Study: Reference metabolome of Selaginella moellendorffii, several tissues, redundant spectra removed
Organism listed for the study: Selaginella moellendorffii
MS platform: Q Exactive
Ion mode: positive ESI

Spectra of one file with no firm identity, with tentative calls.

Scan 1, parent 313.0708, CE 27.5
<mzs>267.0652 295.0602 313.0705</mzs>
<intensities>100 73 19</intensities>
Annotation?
Likely formula C17H12O6 ([M+H]+, ion C17H13O6+).
Assigned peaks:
  267.0652: C16H11O4+ (CH2O2 lost)
  295.0602: C17H11O5+ (H2O lost)
  313.0705: C17H13O6+ (precursor)

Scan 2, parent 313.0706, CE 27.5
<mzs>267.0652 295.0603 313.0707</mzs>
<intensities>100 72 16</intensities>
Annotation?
Likely formula C17H12O6 ([M+H]+, ion C17H13O6+).
Assigned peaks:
  267.0652: C16H11O4+ (CH2O2 lost)
  295.0603: C17H11O5+ (H2O lost)
  313.0707: C17H13O6+ (precursor)

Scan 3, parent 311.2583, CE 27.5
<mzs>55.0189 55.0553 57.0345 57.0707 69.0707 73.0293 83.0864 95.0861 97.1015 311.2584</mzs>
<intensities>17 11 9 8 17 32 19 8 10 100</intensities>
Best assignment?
A weak lead: MG 16:1, C19H36O4, [M+H-H2O]+.
Assigned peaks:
  55.0189: C3H3O+
  55.0553: C4H7+
  57.0345: C3H5O+
  57.0707: C4H9+
  69.0707: C5H9+
  73.0293: C3H5O2+
  83.0864: C6H11+
  95.0861: C7H11+
  97.1015: C7H13+
  311.2584: C19H35O3+ (precursor)

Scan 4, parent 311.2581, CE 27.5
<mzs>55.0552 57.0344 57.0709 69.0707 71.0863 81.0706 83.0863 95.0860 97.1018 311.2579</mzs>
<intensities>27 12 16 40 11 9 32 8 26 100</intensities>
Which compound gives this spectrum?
A weak lead: MG 16:1, C19H36O4, [M+H-H2O]+.
Assigned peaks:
  55.0552: C4H7+
  57.0344: C3H5O+
  57.0709: C4H9+
  69.0707: C5H9+
  71.0863: C5H11+
  81.0706: C6H9+
  83.0863: C6H11+
  95.0860: C7H11+
  97.1018: C7H13+
  311.2579: C19H35O3+ (precursor)

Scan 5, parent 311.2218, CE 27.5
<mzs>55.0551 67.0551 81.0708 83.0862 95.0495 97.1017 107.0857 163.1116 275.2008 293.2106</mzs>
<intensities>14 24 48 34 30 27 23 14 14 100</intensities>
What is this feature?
The ion is C18H31O4+.
Assigned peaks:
  55.0551: C4H7+
  67.0551: C5H7+
  81.0708: C6H9+
  83.0862: C6H11+
  95.0495: C6H7O+
  97.1017: C7H13+
  107.0857: C8H11+
  163.1116: C11H15O+ (C7H16O3 lost)
  275.2008: C18H27O2+ (2 H2O lost)

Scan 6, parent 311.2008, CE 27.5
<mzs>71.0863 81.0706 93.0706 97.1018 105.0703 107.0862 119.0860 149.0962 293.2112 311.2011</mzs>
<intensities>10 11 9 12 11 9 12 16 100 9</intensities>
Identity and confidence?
Low-mass fragments fit 149.0962 C10H13O+, 119.0860 C9H11+, 107.0862 C8H11+, 105.0703 C8H9+, 97.1018 C7H13+, 93.0706 C7H9+, 81.0706 C6H9+. No formula scored well. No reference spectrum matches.

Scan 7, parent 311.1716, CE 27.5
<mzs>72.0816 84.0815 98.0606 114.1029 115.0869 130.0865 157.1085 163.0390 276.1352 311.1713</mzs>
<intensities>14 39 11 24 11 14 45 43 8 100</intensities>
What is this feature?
Likely formula C14H22N4O4 ([M+H]+, ion C14H23N4O4+).
Assigned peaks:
  72.0816: C4H10N+
  84.0815: C5H10N+
  98.0606: C5H8NO+
  114.1029: C5H12N3+ (C9H11NO4 lost)
  115.0869: C5H11N2O+ (C9H12N2O3 lost)
  130.0865: C6H12NO2+ (C8H11N3O2 lost)
  157.1085: C6H13N4O+ (C8H10O3 lost)
  163.0390: C9H7O3+ (C5H16N4O lost)
  276.1352: C14H18N3O3+ (H2O + NH3 lost)
  311.1713: C14H23N4O4+ (precursor)

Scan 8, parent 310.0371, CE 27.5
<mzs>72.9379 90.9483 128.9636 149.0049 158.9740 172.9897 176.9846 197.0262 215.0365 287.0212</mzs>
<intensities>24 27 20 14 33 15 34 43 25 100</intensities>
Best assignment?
Likely iron adduct ion: FeC12H16NO5+.

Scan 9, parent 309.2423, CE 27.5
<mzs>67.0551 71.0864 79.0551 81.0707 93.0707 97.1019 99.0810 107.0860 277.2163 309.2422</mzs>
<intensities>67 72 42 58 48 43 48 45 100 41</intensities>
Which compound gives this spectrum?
A weak lead: FA 18:3;O methyl ester, C19H32O3, [M+H]+.
Assigned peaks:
  67.0551: C5H7+
  71.0864: C5H11+
  79.0551: C6H7+
  81.0707: C6H9+
  93.0707: C7H9+
  97.1019: C7H13+
  99.0810: C6H11O+
  107.0860: C8H11+
  277.2163: C18H29O2+ (CH4O lost)
  309.2422: C19H33O3+ (precursor)

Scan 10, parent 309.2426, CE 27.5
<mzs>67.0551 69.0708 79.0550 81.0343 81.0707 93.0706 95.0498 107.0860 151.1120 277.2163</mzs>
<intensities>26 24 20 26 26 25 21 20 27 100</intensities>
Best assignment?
A weak lead: FA 18:3;O methyl ester, C19H32O3, [M+H]+.
Assigned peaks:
  67.0551: C5H7+
  69.0708: C5H9+
  79.0550: C6H7+
  81.0343: C5H5O+
  81.0707: C6H9+
  93.0706: C7H9+
  95.0498: C6H7O+
  107.0860: C8H11+
  151.1120: C10H15O+ (C9H18O2 lost)
  277.2163: C18H29O2+ (CH4O lost)

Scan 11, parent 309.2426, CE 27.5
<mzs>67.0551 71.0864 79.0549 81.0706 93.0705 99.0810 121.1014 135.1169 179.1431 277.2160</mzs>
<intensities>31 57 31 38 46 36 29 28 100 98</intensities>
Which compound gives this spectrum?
A weak lead: FA 18:3;O methyl ester, C19H32O3, [M+H]+.
Assigned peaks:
  67.0551: C5H7+
  71.0864: C5H11+
  79.0549: C6H7+
  81.0706: C6H9+
  93.0705: C7H9+
  99.0810: C6H11O+
  121.1014: C9H13+ (C10H20O3 lost)
  135.1169: C10H15+ (C9H18O3 lost)
  179.1431: C12H19O+ (C7H14O2 lost)
  277.2160: C18H29O2+ (CH4O lost)

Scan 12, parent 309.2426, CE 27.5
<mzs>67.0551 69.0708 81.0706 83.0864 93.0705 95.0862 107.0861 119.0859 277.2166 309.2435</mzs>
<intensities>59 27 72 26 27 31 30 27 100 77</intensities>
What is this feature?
A weak lead: FA 18:3;O methyl ester, C19H32O3, [M+H]+.
Assigned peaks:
  67.0551: C5H7+
  69.0708: C5H9+
  81.0706: C6H9+
  83.0864: C6H11+
  93.0705: C7H9+
  95.0862: C7H11+
  107.0861: C8H11+
  119.0859: C9H11+ (C10H22O3 lost)
  277.2166: C18H29O2+ (CH4O lost)
  309.2435: C19H33O3+ (precursor)

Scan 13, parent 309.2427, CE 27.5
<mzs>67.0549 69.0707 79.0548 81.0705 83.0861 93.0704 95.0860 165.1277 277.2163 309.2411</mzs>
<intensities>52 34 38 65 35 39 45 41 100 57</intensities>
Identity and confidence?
A weak lead: FA 18:3;O methyl ester, C19H32O3, [M+H]+.
Assigned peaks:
  67.0549: C5H7+
  69.0707: C5H9+
  79.0548: C6H7+
  81.0705: C6H9+
  83.0861: C6H11+
  93.0704: C7H9+
  95.0860: C7H11+
  165.1277: C11H17O+ (C8H16O2 lost)
  277.2163: C18H29O2+ (CH4O lost)
  309.2411: C19H33O3+ (precursor)

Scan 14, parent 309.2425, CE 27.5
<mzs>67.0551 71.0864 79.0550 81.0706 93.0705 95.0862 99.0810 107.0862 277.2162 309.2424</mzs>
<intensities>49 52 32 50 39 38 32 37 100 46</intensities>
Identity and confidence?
A weak lead: FA 18:3;O methyl ester, C19H32O3, [M+H]+.
Assigned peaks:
  67.0551: C5H7+
  71.0864: C5H11+
  79.0550: C6H7+
  81.0706: C6H9+
  93.0705: C7H9+
  95.0862: C7H11+
  99.0810: C6H11O+
  107.0862: C8H11+
  277.2162: C18H29O2+ (CH4O lost)
  309.2424: C19H33O3+ (precursor)

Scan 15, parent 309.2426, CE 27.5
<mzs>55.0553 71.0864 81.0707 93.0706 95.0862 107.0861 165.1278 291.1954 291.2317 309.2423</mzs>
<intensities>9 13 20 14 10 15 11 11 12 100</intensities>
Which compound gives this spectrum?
Likely formula C19H32O3 ([M+H]+, ion C19H33O3+).
Assigned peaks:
  55.0553: C4H7+
  71.0864: C5H11+
  81.0707: C6H9+
  93.0706: C7H9+
  95.0862: C7H11+
  107.0861: C8H11+
  165.1278: C11H17O+ (C8H16O2 lost)
  291.2317: C19H31O2+ (H2O lost)
  309.2423: C19H33O3+ (precursor)
Ranked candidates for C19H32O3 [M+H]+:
  30% CCCCCc1cc(C)c(CCCCCCCCC(=O)O)o1
  3% 8-(3,4-dimethyl-5-pentylfuran-2-yl)octanoic acid, CCCCCc1oc(CCCCCCCC(=O)O)c(C)c1C
  67% not listed
